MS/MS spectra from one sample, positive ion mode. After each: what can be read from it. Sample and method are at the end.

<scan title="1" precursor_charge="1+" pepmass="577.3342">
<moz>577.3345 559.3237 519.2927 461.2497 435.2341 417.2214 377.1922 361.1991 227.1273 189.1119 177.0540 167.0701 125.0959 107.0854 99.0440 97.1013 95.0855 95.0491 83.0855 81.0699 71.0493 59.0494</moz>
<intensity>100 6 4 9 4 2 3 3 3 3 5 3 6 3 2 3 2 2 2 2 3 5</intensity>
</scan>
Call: Mass differences fit H2O to 559.3237. Ion formula probably C30H50NaO9+. Estimated probability 0.56. Eluted at 5.1 min.

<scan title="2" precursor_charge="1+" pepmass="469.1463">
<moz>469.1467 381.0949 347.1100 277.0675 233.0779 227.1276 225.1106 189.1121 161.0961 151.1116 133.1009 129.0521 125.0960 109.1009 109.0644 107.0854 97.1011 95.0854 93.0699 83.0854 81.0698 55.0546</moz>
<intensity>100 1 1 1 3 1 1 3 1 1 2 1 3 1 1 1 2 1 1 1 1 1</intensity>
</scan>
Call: Fragment formulas: 233.0779 C11H14NaO4+, 189.1121 C9H17O4+, 125.0960 C8H13O+, 97.1011 C7H13+. C23H26NaO9+; most likely C23H26O9 as [M+Na]+. No structure assigned. Estimated probability 0.81. Eluted at 5.1 min.

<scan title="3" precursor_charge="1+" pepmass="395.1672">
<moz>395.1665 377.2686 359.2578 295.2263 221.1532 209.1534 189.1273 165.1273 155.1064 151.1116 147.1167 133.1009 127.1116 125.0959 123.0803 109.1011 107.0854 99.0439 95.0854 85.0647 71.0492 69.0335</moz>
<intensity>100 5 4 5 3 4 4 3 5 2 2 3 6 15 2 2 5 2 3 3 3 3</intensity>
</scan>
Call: C18H28NaO8+; most likely C18H28O8 as [M+Na]+. No structure assigned. Another ion of the same compound would help confirm this. Estimated probability 0.82. Eluted at 5.1 min.

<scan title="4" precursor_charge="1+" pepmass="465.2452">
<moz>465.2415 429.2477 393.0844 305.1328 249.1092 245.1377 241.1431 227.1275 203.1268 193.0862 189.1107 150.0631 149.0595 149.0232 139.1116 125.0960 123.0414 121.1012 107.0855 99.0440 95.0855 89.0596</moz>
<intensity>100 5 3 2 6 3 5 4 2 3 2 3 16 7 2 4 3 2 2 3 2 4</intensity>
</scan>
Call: By mass alone: 125.0960 C8H13O+, 99.0440 C5H7O2+, 89.0596 C4H9O2+. Often a marker: 89.0596 (polyethylene glycol unit); isomers are possible. No confident formula. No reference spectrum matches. Eluted at 5.1 min.

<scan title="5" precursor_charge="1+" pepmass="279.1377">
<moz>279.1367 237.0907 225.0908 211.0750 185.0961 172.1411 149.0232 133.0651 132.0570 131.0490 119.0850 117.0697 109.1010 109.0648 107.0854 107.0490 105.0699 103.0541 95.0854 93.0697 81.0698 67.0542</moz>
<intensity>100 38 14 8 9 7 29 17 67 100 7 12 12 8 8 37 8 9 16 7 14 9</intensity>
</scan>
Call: Mass differences fit C3H6 to 237.0907. Ion formula probably C19H19O2+. Estimated probability 0.68. Eluted at 5.1 min.

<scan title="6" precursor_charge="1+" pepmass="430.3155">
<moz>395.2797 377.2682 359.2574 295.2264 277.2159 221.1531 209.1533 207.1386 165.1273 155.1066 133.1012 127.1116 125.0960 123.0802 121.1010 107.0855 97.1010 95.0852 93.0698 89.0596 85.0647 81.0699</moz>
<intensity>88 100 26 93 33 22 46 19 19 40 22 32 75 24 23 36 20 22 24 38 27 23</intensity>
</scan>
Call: Fragments: 377.2682 C23H37O4+, 295.2264 C18H31O3+. C23H44NO6+; most likely C23H40O6 as [M+NH4]+. No structure assigned. Estimated probability 0.88. Eluted at 5.1 min.

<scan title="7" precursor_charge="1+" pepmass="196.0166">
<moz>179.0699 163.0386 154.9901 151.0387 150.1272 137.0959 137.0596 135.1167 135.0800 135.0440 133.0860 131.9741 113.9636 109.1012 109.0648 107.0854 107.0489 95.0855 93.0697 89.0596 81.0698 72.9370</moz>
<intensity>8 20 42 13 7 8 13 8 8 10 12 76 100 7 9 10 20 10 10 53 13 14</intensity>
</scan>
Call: Likely iron adduct ion: FeC6H10N3O+. Estimated probability 0.60. Eluted at 5.1 min.

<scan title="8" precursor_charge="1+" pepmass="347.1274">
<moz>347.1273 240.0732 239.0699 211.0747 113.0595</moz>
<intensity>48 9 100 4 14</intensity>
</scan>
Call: Main product ions: 239.0699 C15H11O3+, 211.0747 C14H11O2+, 113.0595 C6H9O2+. Tentatively 3,3-bis(3-hydroxy-4-methylphenyl)-2-benzofuran-1-one, Cc1ccc(C2(c3ccc(C)c(O)c3)OC(=O)c3ccccc32)cc1O or a related isomer (C22H18O4, [M+H]+). Estimated probability 0.50. Eluted at 5.1 min.
Ranked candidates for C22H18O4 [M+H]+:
- O-Cresolphthalein, Cc1cc(C2(c3ccc(O)c(C)c3)OC(=O)c3ccccc32)ccc1O 0.30
- 3,3-bis(3-hydroxy-4-methylphenyl)-2-benzofuran-1-one, Cc1ccc(C2(c3ccc(C)c(O)c3)OC(=O)c3ccccc32)cc1O 0.10
- 3,3-bis(2-hydroxy-4-methylphenyl)-2-benzofuran-1-one, Cc1ccc(C2(c3ccc(C)cc3O)OC(=O)c3ccccc32)c(O)c1 0.05
- 3,3-bis(4-hydroxy-3-methylphenyl)-1-benzofuran-2-one, Cc1cc(C2(c3ccc(O)c(C)c3)C(=O)Oc3ccccc32)ccc1O 0.05
- 3,3-bis(2-hydroxy-5-methylphenyl)-2-benzofuran-1-one, Cc1ccc(O)c(C2(c3cc(C)ccc3O)OC(=O)c3ccccc32)c1 0.04
- none of these 0.46

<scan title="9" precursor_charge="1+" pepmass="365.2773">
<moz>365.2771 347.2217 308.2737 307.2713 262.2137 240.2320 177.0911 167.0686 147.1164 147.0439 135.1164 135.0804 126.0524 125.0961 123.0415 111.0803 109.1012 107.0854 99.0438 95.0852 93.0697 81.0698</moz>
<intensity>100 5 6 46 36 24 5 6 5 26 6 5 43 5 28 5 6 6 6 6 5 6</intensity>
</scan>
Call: Likely Lauramidopropyl betaine, CCCCCCCCCCCC(=O)NCCC[N+](C)(C)CC(=O)[O-] or a close isomer (C19H38N2O3, [M+Na]+). Estimated probability 0.81. Eluted at 5.1 min.
Ranked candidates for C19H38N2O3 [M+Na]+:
- Lauramidopropyl betaine, CCCCCCCCCCCC(=O)NCCC[N+](C)(C)CC(=O)[O-] 0.81
- none of these 0.19

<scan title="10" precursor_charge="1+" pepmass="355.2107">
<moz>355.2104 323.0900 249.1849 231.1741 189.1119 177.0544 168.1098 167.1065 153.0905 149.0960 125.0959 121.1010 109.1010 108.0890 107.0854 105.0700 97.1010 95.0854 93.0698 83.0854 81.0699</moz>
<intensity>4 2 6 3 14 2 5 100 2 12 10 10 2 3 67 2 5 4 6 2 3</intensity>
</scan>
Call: Fragments: 189.1119 C9H17O4+, 167.1065 C10H15O2+, 149.0960 C10H13O+, 107.0854 C8H11+. C19H31O6+; most likely C19H30O6 as [M+H]+. No structure assigned. Estimated probability 0.88. Eluted at 5.2 min.

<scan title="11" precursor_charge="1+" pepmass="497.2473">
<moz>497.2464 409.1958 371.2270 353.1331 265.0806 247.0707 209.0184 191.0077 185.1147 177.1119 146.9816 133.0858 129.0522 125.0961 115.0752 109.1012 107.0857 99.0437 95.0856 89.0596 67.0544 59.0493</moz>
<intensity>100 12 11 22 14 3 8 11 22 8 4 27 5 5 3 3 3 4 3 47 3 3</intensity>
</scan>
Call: C20H43NaO10P+; most likely C20H43O10P as [M+Na]+. No structure assigned. Another ion of the same compound would help confirm this. Estimated probability 0.71. Eluted at 5.2 min.

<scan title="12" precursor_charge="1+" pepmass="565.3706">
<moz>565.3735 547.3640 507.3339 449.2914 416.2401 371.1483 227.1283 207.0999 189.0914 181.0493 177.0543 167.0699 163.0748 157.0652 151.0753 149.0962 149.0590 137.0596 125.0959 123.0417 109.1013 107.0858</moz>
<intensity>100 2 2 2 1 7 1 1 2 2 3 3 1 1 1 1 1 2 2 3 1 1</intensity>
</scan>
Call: By mass alone: 149.0962 C10H13O+, 125.0959 C8H13O+, 107.0858 C8H11+. No confident formula. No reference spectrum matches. Eluted at 5.2 min.

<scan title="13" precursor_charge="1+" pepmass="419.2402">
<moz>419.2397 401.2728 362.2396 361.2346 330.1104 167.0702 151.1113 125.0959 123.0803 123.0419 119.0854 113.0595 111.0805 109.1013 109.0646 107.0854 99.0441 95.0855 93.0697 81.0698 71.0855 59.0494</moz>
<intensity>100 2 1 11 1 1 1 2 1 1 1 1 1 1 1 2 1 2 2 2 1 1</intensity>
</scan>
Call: Main product ions: 361.2346 C20H34NaO4+, 125.0959 C8H13O+, 107.0854 C8H11+, 95.0855 C7H11+, 93.0697 C7H9+, 81.0698 C6H9+. C22H36NaO6+; most likely C22H36O6 as [M+Na]+. No structure assigned. Estimated probability 0.79. Eluted at 5.2 min.
Ranked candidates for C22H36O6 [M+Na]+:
- 10-Hydroxy-18-methoxybetaenone, CCC(C)C1C(C)(O)C(=O)C2(O)CC(C)(O)CC(C)C2C1(C)C(=O)C=COC 0.07
- CCC1OC(=O)C(C)C(O)C(C)C2OC3(OC1(C)C=C3C)C(C)CC2(C)OC 0.06
- none of these 0.87

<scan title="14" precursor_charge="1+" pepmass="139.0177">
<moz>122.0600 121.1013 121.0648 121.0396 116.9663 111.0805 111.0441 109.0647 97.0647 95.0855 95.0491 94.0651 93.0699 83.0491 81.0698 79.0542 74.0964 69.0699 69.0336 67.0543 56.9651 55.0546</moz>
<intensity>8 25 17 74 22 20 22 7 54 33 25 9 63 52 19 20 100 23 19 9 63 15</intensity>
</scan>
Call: By mass alone: 55.0546 C4H7+. No confident formula. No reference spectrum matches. Eluted at 5.2 min.

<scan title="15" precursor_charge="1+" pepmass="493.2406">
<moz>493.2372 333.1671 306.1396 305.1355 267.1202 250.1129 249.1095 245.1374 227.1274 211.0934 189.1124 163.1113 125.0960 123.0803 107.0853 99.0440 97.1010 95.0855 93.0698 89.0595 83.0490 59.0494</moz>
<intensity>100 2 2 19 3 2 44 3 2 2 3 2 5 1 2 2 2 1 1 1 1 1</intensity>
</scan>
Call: By mass alone: 125.0960 C8H13O+. Formula candidates: C24H38NaO9+ (score 0.22, explains 92%). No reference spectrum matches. Eluted at 5.2 min.

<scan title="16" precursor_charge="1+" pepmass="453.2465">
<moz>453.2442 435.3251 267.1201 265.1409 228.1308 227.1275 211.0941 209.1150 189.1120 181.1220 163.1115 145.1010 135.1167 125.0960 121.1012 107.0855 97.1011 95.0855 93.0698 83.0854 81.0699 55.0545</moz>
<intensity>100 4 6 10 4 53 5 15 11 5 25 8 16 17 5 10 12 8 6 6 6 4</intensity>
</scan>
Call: Possibly a dimer of the ion at 227.1275. By mass alone: 163.1115 C11H15O+, 135.1167 C10H15+, 125.0960 C8H13O+. No confident formula. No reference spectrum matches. Eluted at 5.2 min.

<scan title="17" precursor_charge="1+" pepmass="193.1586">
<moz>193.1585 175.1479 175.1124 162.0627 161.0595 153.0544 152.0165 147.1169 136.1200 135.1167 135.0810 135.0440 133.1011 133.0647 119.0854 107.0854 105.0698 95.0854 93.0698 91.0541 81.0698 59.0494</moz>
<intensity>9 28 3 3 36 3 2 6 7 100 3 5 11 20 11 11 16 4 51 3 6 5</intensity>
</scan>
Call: Mass differences fit H2O to 175.1479. C13H21O+; most likely C13H20O as [M+H]+. No structure assigned. Estimated probability 0.78. Eluted at 5.2 min.
Ranked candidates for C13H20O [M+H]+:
- Ionone, CC(=O)C=CC1C(C)=CCCC1(C)C 0.05
- 1-(3-methyl-6-prop-1-en-2-ylcyclohex-2-en-1-yl)propan-2-one, C=C(C)C1CCC(C)=CC1CC(C)=O 0.05
- pseudoionone, CC(=O)C=CC=C(C)CCC=C(C)C 0.04
- none of these 0.86

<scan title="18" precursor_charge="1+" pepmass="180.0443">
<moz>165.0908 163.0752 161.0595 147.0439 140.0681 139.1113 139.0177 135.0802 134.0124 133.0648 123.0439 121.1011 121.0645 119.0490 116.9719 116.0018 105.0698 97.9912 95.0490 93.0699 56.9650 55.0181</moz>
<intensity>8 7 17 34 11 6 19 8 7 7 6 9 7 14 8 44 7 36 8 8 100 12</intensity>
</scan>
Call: By mass alone: 105.0698 C8H9+, 55.0181 C3H3O+. No confident formula. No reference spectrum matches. Eluted at 5.2 min.

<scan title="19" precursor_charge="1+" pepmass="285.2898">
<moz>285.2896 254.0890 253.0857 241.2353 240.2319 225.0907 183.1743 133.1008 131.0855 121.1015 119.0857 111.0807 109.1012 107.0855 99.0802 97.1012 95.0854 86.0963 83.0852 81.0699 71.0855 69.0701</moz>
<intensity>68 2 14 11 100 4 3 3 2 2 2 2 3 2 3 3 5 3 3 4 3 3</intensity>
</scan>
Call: Mass differences fit C2H7N to 240.2319. Likely N-[3-(Dimethylamino)propyl]dodecanamide, CCCCCCCCCCCC(=O)NCCCN(C)C or a close isomer (C17H36N2O, [M+H]+). Likely class: Fatty Acyls. Estimated probability 0.85. Eluted at 5.2 min.
Ranked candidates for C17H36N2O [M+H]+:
- N-[3-(Dimethylamino)propyl]dodecanamide, CCCCCCCCCCCC(=O)NCCCN(C)C 0.85
- none of these 0.15

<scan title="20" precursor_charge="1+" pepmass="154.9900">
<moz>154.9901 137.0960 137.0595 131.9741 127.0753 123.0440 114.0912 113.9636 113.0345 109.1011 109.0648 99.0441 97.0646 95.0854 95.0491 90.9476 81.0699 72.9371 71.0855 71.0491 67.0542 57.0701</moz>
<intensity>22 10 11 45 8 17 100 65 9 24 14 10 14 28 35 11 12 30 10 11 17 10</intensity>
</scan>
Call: Likely iron adduct ion: FeC4H7N2O+. This scan alone may not settle the call. Estimated probability 0.94. Eluted at 5.2 min.

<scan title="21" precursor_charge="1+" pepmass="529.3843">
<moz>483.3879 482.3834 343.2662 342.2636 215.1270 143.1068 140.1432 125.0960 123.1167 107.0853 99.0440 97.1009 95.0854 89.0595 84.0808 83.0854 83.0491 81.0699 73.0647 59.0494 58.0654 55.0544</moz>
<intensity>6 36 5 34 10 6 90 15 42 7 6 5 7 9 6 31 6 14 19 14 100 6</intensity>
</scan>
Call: C28H53N2O7+; most likely C28H52N2O7 as [M+H]+. No structure assigned. Estimated probability 0.83. Eluted at 5.2 min.

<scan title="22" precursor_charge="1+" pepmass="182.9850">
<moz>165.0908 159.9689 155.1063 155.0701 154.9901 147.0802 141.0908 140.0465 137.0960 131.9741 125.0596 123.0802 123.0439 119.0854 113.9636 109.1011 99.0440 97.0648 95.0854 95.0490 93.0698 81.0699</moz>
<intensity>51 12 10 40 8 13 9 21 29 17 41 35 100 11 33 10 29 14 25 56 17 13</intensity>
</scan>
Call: Likely iron adduct ion: FeC5H7N2O2+. This scan alone may not settle the call. Estimated probability 0.92. Eluted at 5.2 min.

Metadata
Source given for the study: built environment
Mass spectrometer: Q Exactive
Surface location: floor_addIfOfficeOrLab
Method: C18 positive ESI Q Exactive Plus
Extract: 50% ethanol
Setting: office building
Material: cloth surface swab
Dataset: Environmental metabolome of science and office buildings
